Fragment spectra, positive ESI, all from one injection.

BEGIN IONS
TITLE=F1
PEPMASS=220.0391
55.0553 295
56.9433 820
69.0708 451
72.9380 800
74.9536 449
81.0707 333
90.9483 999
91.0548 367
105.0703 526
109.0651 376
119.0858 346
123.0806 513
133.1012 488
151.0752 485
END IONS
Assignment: Likely inorganic or metal-containing ion. A better scan would help confirm this. tR 8.1 min.

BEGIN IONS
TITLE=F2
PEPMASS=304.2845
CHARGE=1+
56.0505 243 C3H6N+
57.0709 248 C4H9+
58.0662 211 C3H8N+
67.0552 138 C5H7+
71.0865 117 C5H11+
74.0609 197 C3H8NO+
79.0551 132 C6H7+
81.0706 154 C6H9+
85.0656 119 C5H9O+
88.0764 999 C4H10NO+
91.0549 278 C7H7+
109.0652 265 C7H9O+ (loss of C10H29NO2)
118.0866 148 C5H12NO2+ (loss of C12H26O)
256.2631 220
END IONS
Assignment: [M+H]+ of C17H37NO3; a weak lead is N,N-bis(2-hydroxyethyl)tridecan-1-amine oxide, CCCCCCCCCCCCC[N+]([O-])(CCO)CCO or something close to it. A better scan would help confirm this. tR 8.0 min.
Possible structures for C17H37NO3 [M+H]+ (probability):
50% N,N-bis(2-hydroxyethyl)tridecan-1-amine oxide, CCCCCCCCCCCCC[N+]([O-])(CCO)CCO
50% something else

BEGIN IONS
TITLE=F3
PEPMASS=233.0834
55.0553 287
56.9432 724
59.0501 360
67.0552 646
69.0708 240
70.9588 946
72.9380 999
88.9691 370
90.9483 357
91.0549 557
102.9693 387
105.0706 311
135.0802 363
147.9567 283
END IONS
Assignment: Reads as iron adduct ion (FeC9H21O3+). tR 7.9 min.

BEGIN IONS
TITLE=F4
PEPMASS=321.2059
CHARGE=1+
55.0553 846 C4H7+
57.0346 702 C3H5O+
67.0551 999 C5H7+
74.0973 890
79.0550 825 C6H7+
81.0707 920 C6H9+
91.0549 932 C7H7+
93.0705 669 C7H9+
95.0499 604 C6H7O+
105.0704 659 C8H9+
107.0496 709 C7H7O+
107.0859 721 C8H11+
121.0650 699 C8H9O+
135.0805 646 C9H11O+ (loss of C10H18O3)
END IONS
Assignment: Likely formula C19H28O4 ([M+H]+, ion C19H29O4+). tR 8.0 min.

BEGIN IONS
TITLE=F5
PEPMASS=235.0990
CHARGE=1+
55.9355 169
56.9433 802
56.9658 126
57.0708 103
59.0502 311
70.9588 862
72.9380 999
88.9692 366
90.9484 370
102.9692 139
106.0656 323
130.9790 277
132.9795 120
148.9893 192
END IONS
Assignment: Reads as iron adduct ion (FeC9H23O3+). tR 8.0 min.

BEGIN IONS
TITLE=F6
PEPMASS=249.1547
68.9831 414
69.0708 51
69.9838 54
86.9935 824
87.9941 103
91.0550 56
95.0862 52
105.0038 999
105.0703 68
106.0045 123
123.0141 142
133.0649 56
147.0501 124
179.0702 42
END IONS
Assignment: By mass alone: 69.0708 C5H9+. No confident formula. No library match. tR 8.0 min.

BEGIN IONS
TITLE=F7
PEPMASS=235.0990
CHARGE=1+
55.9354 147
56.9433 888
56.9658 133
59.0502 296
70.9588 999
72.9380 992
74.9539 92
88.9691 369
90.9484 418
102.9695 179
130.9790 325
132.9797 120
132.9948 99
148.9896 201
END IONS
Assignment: Reads as iron adduct ion (FeC9H23O3+). tR 7.9 min.

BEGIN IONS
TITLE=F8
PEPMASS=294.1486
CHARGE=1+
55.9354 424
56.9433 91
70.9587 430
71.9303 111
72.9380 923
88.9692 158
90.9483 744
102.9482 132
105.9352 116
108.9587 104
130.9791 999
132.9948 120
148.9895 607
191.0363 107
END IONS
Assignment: Reads as iron adduct ion (FeC13H29NONa+). tR 8.1 min.

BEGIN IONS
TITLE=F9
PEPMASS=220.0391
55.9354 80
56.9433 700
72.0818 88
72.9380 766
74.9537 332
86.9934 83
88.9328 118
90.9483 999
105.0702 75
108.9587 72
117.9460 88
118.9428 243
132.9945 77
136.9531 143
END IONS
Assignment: Likely inorganic or metal-containing ion. tR 8.0 min.

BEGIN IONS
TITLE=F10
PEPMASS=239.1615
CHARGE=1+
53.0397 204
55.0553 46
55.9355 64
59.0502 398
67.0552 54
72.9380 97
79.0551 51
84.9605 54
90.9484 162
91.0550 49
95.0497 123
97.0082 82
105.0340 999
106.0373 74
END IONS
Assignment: No confident formula. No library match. tR 8.5 min.

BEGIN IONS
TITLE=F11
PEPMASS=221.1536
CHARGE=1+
55.0553 286 C4H7+ (loss of C10H14O2)
56.9432 838
67.0552 310 C5H7+ (loss of C9H14O2)
69.0708 411 C5H9+ (loss of C9H12O2)
72.9380 896
74.9536 401
90.9483 999
91.0550 333 C7H7+ (loss of C7H14O2)
105.0703 431 C8H9+ (loss of C6H12O2)
109.0652 408 C7H9O+ (loss of C7H12O)
119.0858 307 C9H11+ (loss of C5H10O2)
123.0805 451 C8H11O+ (loss of C6H10O)
133.1011 493 C10H13+ (loss of C4H8O2)
151.0752 446 C9H11O2+ (loss of C5H10)
END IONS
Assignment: Ion formula probably C14H21O2+. tR 8.2 min.

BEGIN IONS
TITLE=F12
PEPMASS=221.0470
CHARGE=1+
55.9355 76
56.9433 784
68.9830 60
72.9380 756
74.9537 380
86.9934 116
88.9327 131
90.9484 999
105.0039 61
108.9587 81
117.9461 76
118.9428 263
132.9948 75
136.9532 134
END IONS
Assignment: Likely inorganic or metal-containing ion. tR 8.4 min.

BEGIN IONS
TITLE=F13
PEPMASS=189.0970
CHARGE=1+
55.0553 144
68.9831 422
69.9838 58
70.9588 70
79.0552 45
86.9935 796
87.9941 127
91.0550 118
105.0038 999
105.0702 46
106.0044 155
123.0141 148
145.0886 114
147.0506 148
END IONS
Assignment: Neutral losses: C3H6 to 147.0506. No confident formula. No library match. tR 8.0 min.

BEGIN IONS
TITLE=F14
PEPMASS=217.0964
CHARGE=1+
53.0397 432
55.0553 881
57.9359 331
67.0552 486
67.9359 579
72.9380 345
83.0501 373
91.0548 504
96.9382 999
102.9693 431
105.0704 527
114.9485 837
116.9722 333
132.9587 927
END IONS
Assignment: By mass alone: 105.0704 C8H9+, 91.0548 C7H7+, 83.0501 C5H7O+. No confident formula. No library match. tR 8.3 min.

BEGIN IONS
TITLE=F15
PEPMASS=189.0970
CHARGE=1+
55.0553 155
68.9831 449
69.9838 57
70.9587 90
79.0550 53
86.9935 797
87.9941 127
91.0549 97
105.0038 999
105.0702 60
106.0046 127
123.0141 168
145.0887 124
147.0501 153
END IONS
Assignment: Neutral losses: C3H6 to 147.0501. No confident formula. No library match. tR 8.1 min.

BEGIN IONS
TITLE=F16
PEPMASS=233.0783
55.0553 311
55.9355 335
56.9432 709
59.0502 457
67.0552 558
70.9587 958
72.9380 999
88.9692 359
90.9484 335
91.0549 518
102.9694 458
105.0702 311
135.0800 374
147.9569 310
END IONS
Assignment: Likely formula C11H14O4 ([M+Na]+, ion C11H14NaO4+). Much of the strong signal is not assigned to this ion. tR 7.9 min.

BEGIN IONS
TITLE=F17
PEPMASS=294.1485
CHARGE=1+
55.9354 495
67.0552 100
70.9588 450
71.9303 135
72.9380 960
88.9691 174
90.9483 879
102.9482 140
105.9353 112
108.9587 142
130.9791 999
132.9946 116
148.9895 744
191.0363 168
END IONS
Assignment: Reads as iron adduct ion (FeC13H29NONa+). tR 8.4 min.

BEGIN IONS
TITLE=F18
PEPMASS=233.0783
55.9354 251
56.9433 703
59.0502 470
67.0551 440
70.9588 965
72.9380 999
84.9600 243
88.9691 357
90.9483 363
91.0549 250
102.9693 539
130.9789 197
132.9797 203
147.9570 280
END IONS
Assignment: Likely formula C11H14O4 ([M+Na]+, ion C11H14NaO4+). Much of the strong signal is not assigned to this ion. tR 8.5 min.

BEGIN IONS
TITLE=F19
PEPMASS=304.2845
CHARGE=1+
56.0505 182 C3H6N+
57.0709 153 C4H9+
58.0662 89 C3H8N+
74.0609 139 C3H8NO+
79.0550 103 C6H7+
81.0707 142 C6H9+
88.0764 999 C4H10NO+
91.0549 180 C7H7+
105.0704 155 C8H9+ (loss of C9H29NO3)
109.0652 269 C7H9O+ (loss of C10H29NO2)
118.0863 88 C5H12NO2+ (loss of C12H26O)
119.0852 97 C9H11+ (loss of C8H27NO3)
161.0595 101
256.2633 192
END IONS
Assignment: [M+H]+ of C17H37NO3; a weak lead is N,N-bis(2-hydroxyethyl)tridecan-1-amine oxide, CCCCCCCCCCCCC[N+]([O-])(CCO)CCO or something close to it. tR 8.1 min.
Possible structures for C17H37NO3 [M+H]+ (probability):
54% N,N-bis(2-hydroxyethyl)tridecan-1-amine oxide, CCCCCCCCCCCCC[N+]([O-])(CCO)CCO
46% something else

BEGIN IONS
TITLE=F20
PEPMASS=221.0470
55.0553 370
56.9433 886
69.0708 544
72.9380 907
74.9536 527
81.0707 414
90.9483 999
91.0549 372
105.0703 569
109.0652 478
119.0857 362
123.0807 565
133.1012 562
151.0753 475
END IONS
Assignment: Likely inorganic or metal-containing ion. A better scan would help confirm this. tR 8.1 min.

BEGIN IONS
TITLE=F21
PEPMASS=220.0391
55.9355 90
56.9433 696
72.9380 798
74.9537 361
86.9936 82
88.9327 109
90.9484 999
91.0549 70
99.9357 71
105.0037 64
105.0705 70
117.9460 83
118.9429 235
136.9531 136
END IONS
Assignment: Likely inorganic or metal-containing ion. tR 8.5 min.

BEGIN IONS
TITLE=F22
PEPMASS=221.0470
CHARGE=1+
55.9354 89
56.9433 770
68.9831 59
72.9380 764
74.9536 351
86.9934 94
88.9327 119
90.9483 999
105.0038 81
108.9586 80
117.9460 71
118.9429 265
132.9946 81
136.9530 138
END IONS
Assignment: Likely inorganic or metal-containing ion. tR 8.0 min.

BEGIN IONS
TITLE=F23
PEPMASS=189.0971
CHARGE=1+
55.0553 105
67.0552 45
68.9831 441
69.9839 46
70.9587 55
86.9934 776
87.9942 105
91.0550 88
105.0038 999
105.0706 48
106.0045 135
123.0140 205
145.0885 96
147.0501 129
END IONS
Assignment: Neutral losses: C3H6 to 147.0501. No confident formula. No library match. tR 8.5 min.

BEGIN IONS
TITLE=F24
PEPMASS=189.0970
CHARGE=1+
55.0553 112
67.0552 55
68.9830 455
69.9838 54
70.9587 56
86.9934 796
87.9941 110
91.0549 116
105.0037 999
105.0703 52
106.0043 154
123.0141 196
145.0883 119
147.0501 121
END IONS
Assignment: Neutral losses: C3H6 to 147.0501. No confident formula. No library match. tR 8.3 min.

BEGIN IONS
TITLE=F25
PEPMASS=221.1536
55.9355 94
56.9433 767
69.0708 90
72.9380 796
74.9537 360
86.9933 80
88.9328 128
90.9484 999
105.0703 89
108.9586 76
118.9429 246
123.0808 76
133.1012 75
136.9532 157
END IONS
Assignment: Ion formula probably C14H21O2+. Much of the strong signal is not assigned to this ion. tR 8.0 min.

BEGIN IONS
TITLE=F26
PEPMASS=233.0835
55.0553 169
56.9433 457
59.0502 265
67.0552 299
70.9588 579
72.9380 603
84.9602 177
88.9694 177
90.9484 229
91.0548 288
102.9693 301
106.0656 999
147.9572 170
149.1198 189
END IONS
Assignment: Reads as iron adduct ion (FeC9H21O3+). tR 8.1 min.

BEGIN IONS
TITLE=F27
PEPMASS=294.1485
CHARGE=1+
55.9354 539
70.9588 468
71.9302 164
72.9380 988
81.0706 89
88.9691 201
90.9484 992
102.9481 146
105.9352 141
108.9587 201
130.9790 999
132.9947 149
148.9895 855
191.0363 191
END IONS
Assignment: Reads as iron adduct ion (FeC13H29NONa+). tR 7.9 min.

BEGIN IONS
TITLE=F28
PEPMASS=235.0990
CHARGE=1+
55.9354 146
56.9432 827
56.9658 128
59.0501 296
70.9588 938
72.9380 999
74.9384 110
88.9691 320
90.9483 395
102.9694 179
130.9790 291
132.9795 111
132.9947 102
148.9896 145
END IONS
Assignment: Reads as iron adduct ion (FeC9H23O3+). tR 8.4 min.

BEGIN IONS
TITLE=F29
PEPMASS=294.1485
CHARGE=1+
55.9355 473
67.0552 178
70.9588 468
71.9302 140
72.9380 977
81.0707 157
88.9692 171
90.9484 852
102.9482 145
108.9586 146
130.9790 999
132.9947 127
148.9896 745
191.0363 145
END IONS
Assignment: Reads as iron adduct ion (FeC13H29NONa+). tR 7.7 min.

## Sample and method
Species: Desmonostoc muscorum
Acquired on: Q Exactive Focus
Preparation in this study: SPE fractionation with n-hexane, ethyl acetate and methanol; analysed on a Q Exactive Focus.
Method: Q Exactive Focus
Strain: LEGE 12446
Material: cyanobacterial biomass extract
Title: Desmonostoc muscorum LEGE 12446
Repository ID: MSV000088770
